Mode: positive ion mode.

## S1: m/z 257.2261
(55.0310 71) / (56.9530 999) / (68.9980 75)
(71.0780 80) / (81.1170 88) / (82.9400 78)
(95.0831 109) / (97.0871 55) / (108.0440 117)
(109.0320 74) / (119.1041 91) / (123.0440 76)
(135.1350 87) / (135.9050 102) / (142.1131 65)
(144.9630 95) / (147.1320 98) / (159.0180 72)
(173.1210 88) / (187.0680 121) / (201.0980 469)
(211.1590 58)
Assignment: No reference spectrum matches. No confident formula. Retention time: 1149 s.

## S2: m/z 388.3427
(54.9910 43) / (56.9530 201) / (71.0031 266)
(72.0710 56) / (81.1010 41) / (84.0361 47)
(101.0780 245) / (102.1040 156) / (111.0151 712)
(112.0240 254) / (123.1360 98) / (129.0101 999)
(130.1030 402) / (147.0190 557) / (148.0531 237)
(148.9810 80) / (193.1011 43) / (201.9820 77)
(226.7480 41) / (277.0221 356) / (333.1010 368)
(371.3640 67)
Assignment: Ion formula C22H46NO4+; adduct and structure open. A better scan would help confirm this. Much of the strong signal is not assigned to this ion. Retention time: 1150 s.

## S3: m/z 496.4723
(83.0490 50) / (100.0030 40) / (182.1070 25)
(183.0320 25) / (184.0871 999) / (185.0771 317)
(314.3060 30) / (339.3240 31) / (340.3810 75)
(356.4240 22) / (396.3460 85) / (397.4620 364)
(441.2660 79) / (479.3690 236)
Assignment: Ion formula probably C31H62NO3+. Retention time: 1150 s.

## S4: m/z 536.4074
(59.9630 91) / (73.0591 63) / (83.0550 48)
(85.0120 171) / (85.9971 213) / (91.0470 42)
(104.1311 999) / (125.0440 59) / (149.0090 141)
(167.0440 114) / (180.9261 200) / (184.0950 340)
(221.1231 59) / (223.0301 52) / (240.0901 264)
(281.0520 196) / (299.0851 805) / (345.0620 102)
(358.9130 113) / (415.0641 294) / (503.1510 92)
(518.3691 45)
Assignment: Ion formula C28H59NO6P+; adduct and structure open. A better scan would help confirm this. Retention time: 1151 s.

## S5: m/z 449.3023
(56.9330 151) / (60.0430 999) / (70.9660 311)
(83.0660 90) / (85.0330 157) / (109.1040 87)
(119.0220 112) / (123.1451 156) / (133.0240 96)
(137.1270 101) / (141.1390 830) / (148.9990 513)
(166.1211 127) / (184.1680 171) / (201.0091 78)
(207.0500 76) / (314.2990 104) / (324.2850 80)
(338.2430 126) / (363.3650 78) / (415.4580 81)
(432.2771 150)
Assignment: Ion formula probably C23H46O6P+. A better scan would help confirm this. Much of the strong signal is not assigned to this ion. Retention time: 1152 s.

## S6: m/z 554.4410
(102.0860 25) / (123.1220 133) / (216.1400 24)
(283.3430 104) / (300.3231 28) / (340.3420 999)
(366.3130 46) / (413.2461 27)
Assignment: Ion formula C32H60NO6+; adduct and structure open. A better scan would help confirm this. Retention time: 1152 s.

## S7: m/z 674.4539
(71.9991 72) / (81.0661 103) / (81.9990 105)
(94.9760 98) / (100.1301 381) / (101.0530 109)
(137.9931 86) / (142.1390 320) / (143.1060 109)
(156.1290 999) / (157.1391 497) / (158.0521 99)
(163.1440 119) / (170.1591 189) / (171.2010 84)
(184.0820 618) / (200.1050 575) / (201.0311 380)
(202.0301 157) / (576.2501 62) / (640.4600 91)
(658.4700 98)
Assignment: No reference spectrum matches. No confident formula. Retention time: 1153 s.

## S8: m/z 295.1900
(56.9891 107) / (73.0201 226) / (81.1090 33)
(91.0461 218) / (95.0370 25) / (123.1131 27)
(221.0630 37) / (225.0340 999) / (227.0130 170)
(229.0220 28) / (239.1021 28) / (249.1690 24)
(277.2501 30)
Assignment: Reads as siloxane background ion. A better scan would help confirm this. Confidence 0.93. Retention time: 1153 s.

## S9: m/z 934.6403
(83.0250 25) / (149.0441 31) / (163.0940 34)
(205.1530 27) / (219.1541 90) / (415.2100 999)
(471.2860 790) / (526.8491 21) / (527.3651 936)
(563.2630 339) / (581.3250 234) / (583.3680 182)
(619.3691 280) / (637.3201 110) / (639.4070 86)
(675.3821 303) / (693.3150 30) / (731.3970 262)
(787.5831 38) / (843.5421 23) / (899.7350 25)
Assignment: Ion formula probably C56H88NO10+. A better scan would help confirm this. Confidence 0.80. Retention time: 1154 s.
Annotated peaks: 415.2100: C24H31O6+; 563.2630: C33H39O8+; 583.3680: C31H53NO9+•; 619.3691: C34H53NO9+•; 639.4070: C35H59O10+

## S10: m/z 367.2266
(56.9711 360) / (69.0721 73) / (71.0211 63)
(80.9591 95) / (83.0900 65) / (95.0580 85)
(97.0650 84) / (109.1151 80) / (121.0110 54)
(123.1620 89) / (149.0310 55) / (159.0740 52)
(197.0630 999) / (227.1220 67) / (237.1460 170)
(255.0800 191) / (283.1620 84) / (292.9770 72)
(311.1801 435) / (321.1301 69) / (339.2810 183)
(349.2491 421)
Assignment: Ion formula probably C24H31O3+. Retention time: 1154 s.

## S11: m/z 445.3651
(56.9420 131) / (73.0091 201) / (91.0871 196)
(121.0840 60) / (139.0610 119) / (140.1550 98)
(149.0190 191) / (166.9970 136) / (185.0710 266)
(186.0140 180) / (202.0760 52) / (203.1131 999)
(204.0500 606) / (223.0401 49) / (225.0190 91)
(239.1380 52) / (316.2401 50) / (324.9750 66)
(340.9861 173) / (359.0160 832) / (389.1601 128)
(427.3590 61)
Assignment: Ion formula probably C27H50NaO3+. This ion alone may not settle the call. Much of the strong signal is not assigned to this ion. Retention time: 1155 s.

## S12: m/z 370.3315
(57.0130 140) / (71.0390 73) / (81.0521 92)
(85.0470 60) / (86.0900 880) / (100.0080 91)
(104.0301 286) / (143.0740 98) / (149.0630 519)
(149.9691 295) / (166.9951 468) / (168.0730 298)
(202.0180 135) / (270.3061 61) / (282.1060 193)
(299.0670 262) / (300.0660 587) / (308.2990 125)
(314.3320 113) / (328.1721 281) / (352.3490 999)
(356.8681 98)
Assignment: Ion formula probably C22H44NO3+. A better scan would help confirm this. Much of the strong signal is not assigned to this ion. Retention time: 1157 s.

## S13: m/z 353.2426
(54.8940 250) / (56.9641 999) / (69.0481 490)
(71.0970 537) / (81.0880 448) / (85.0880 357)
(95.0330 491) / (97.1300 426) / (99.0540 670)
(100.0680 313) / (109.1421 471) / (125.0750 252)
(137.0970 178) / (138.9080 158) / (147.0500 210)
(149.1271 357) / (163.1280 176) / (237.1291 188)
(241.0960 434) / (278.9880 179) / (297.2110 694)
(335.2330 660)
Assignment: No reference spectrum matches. No confident formula. Retention time: 1157 s.

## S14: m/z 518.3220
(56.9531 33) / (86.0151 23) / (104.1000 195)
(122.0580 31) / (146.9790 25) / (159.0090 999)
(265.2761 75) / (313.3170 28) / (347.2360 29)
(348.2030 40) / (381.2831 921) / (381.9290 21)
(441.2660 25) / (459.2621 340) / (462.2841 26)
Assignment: Ion formula probably C24H50NNaO7P+. A better scan would help confirm this. Retention time: 1157 s.

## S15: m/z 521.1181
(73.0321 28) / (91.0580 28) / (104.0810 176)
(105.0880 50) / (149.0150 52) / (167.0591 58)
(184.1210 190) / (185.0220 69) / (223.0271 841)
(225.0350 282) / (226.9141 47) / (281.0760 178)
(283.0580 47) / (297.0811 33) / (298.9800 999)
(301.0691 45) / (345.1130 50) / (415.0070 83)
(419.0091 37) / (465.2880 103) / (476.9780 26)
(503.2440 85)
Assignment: Reads as siloxane background ion. A better scan would help confirm this. Confidence 0.93. Retention time: 1161 s.

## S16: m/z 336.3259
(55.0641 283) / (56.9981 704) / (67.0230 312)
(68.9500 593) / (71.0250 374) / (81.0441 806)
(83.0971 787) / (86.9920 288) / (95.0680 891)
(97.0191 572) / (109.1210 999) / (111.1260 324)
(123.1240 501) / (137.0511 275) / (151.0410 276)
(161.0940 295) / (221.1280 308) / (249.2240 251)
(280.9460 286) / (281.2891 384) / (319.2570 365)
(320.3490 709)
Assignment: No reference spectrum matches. No confident formula. Retention time: 1161 s.

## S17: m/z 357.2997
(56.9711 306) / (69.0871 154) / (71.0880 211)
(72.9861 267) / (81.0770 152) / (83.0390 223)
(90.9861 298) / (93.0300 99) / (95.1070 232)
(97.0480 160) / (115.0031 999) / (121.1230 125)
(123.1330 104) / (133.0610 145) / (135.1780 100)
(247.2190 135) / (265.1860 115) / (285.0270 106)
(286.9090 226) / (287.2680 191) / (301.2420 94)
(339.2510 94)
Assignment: Ion formula probably C21H41O4+. Much of the strong signal is not assigned to this ion. Retention time: 1161 s.

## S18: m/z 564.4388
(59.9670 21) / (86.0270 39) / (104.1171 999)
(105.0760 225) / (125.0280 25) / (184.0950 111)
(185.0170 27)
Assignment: Ion formula C30H63NO6P+; adduct and structure open. A better scan would help confirm this. Much of the strong signal is not assigned to this ion. Retention time: 1162 s.

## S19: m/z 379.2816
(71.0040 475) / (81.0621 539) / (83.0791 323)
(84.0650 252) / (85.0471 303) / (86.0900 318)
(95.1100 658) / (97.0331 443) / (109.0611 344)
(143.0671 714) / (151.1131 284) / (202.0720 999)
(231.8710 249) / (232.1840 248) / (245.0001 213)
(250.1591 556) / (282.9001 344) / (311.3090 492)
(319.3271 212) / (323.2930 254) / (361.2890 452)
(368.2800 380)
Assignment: Ion formula probably C21H40NaO4+. This ion alone may not settle the call. Retention time: 1164 s.

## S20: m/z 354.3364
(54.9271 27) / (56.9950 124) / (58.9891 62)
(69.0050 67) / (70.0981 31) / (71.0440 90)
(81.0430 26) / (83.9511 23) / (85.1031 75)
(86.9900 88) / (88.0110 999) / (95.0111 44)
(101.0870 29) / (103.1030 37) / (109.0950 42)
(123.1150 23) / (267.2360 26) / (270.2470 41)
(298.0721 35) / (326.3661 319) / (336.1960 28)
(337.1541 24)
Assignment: Ion formula probably C22H44NO2+. A better scan would help confirm this. Retention time: 1164 s.

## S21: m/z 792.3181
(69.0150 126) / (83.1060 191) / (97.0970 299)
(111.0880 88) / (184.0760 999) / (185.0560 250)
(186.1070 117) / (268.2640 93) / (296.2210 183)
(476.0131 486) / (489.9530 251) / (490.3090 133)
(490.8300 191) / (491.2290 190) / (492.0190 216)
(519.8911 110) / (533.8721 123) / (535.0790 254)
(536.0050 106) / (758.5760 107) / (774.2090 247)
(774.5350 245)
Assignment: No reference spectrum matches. No confident formula. Retention time: 1166 s.

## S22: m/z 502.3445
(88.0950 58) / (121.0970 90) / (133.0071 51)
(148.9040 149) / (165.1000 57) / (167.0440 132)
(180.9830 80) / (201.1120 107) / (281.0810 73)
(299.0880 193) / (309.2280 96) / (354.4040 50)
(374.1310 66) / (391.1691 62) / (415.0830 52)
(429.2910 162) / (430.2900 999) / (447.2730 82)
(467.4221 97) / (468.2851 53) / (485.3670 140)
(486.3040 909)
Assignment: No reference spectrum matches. No confident formula. Retention time: 1167 s.

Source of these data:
Sample origin: Homo sapiens
Acquired on: Orbitrap Eclipse
Sample metadata: material: plasma (NIST SRM 1950 reference material); method: MS/MS in quadrupole linear ion trap
Dataset: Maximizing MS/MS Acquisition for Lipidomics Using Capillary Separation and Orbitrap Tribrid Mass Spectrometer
